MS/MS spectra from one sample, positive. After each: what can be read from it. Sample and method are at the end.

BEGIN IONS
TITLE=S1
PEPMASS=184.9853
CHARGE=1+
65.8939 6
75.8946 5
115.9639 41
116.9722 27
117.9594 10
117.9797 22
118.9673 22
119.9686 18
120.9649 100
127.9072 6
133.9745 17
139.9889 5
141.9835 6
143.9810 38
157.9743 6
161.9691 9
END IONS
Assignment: Likely inorganic or metal-containing ion. Retention time: 11.9 min.

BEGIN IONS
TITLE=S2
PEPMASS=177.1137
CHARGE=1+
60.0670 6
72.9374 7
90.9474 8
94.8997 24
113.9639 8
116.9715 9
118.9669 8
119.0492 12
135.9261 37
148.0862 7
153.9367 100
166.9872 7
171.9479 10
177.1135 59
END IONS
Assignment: Likely inorganic or metal-containing ion. Retention time: 11.9 min.

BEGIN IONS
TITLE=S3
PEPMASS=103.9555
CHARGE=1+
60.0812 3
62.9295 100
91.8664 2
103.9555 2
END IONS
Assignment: Likely inorganic or metal-containing ion. A better scan would help confirm this. Retention time: 11.9 min.

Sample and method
Instrument: Q Exactive
Preparation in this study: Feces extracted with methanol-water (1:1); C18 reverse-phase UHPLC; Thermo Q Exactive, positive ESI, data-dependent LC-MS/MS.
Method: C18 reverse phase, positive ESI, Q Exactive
Run type: pooled QC
Study: SD Zoo - Rhino fecal samples 2019
MassIVE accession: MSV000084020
